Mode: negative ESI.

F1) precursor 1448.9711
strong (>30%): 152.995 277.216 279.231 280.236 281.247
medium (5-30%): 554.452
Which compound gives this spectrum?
Ion formula probably C81H141O17P2-. What was isolated is the M+1 isotope of that ion. Observed at 902 s.

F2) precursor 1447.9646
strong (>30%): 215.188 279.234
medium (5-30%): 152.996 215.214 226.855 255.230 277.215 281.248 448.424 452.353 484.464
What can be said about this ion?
Ion formula probably C81H141O17P2-. Observed at 913 s.

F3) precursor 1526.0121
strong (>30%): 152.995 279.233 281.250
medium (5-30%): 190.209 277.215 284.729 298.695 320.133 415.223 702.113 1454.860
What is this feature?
Ion formula probably C87H147O17P2-. Observed at 858 s.

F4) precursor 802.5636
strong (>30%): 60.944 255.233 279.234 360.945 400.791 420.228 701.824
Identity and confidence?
A weak lead: PC 34:2, C42H80NO8P, [M+HCOO]-. Some main peaks are unassigned, so the spectrum may be mixed. Observed at 889 s.

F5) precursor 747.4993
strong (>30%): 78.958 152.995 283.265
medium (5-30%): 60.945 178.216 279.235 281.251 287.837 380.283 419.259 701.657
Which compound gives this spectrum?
Ion C43H72O8P-, likely [M-H]- of C43H73O8P; structure open. Observed at 890 s.

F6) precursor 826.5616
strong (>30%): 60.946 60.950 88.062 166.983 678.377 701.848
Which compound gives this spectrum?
Ion formula probably C45H81NO10P-. Some main peaks are unassigned, so the spectrum may be mixed. Observed at 889 s.

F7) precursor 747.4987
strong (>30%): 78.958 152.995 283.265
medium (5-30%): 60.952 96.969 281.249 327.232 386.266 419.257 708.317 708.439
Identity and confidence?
Ion C43H72O8P-, likely [M-H]- of C43H73O8P; structure open. Observed at 932 s.

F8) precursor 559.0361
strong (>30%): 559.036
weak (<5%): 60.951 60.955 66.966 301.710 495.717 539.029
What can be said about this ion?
Reads as inorganic or metal-containing ion. Observed at 878 s.

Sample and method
Organism: Danio rerio
Mass spectrometer: Thermo Q Exactive HF-X Orbitrap
Preparation in this study: Whole zebrafish (4 weeks) homogenized in MTBE/methanol/water; upper phase dried, reconstituted in IPA. Reversed-phase C18 UPLC, Q Exactive, positive/negative switching, data-dependent MS/MS; LipidSearch.
Time: 4 weeks
Material: muscle
Method: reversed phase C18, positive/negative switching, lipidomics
Genotype: tango2 mutant
Sample: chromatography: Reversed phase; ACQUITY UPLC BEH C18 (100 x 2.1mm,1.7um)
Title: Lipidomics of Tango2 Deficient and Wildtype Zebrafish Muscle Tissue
